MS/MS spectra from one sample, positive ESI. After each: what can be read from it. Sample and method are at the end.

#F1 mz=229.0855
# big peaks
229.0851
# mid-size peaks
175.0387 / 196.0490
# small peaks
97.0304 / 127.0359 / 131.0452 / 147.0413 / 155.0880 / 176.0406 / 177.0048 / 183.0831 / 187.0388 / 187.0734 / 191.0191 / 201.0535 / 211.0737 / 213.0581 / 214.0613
Ion C14H13O3+, likely [M+H]+ of C14H12O3; structure open. This scan alone may not settle the call. Confidence 0.91. Elutes at 2.0 min.
Structure candidates for C14H12O3 [M+H]+, most likely first: Seselin, CC1(C)C=Cc2c(ccc3ccc(=O)oc23)O1: 17% | Xanthyletin, CC1(C)C=Cc2cc3ccc(=O)oc3cc2O1: 10% | something else: 73%
Fragment ions: 229.0851 C14H13O3+ precursor | 211.0737 C14H11O2+ loss of H2O | 201.0535 C12H9O3+ loss of C2H4 | 187.0734 C12H11O2+ loss of C2H2O | 187.0388 C11H7O3+ loss of C3H6 | 175.0387 C10H7O3+ loss of C4H6

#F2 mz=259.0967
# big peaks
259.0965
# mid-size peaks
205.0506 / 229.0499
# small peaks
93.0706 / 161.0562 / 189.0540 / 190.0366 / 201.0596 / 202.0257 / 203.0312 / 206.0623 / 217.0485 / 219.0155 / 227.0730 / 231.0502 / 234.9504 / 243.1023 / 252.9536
Composition C15H15O4+; not identified further. Elutes at 2.1 min.

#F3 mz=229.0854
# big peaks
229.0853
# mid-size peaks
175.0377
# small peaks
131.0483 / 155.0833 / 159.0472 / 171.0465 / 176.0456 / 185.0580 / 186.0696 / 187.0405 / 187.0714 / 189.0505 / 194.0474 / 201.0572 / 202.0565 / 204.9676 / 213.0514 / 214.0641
Ion C14H13O3+, likely [M+H]+ of C14H12O3; structure open. Likely class: Coumarins and derivatives. This scan alone may not settle the call. Confidence 0.80. Elutes at 2.1 min.
Structure candidates for C14H12O3 [M+H]+, most likely first: Seselin, CC1(C)C=Cc2c(ccc3ccc(=O)oc23)O1: 8% | angenomalin, C=C(C)C1Cc2c(ccc3ccc(=O)oc23)O1: 7% | something else: 85%
Fragment ions: 229.0853 C14H13O3+ precursor | 187.0405 C11H7O3+ loss of C3H6 | 185.0580 C12H9O2+ loss of C2H4O | 175.0377 C10H7O3+ loss of C4H6 | 131.0483 C9H7O+ loss of C5H6O2

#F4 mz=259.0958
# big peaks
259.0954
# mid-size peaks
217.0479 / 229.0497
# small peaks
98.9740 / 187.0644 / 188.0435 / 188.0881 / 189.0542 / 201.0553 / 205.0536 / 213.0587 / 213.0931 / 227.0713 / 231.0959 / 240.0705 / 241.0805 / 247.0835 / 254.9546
Ion C15H15O4+, likely [M+H]+ of C15H14O4; structure open. Elutes at 2.1 min.

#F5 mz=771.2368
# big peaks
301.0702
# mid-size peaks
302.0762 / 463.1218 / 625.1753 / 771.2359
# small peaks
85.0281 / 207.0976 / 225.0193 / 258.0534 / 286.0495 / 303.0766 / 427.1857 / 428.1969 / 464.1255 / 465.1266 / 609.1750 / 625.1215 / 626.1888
Ion C34H43O20+, likely [M+H]+ of C34H42O20; structure open. Likely class: Flavonoids. Confidence 0.82. Elutes at 2.1 min.
Fragment ions: 771.2359 C34H43O20+ precursor | 625.1753 C28H33O16+ | 463.1218 C22H23O11+ | 301.0702 C16H13O6+

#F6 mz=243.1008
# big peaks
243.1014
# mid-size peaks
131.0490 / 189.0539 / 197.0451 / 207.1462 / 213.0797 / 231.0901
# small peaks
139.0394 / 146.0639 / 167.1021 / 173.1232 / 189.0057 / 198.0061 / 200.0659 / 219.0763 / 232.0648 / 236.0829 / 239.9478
Composition C15H15O3+; not identified further. This scan alone may not settle the call. Elutes at 2.1 min.

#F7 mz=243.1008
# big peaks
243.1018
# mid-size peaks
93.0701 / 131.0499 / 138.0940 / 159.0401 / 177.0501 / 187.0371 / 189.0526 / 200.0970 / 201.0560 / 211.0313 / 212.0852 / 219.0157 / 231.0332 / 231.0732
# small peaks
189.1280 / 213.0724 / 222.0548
Best ion formula, uncertain: C15H15O3+. Elutes at 2.1 min.

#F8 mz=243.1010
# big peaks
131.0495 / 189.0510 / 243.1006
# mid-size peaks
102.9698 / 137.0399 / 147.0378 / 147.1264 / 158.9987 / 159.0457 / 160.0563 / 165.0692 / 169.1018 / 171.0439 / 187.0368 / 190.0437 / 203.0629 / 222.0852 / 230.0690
Best ion formula, uncertain: C15H15O3+. Some main peaks are unassigned, so the spectrum may be mixed. Elutes at 2.1 min.

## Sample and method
Organism: Citrus sinensis
MS platform: maXis 4G
Preparation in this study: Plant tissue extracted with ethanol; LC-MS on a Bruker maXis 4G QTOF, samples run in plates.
Sample: strain: Parson Brown; genotype: rootstock: Sour Orange; material: Leaf; health: Non-Survivor; hlb disease rating: 1
Dataset: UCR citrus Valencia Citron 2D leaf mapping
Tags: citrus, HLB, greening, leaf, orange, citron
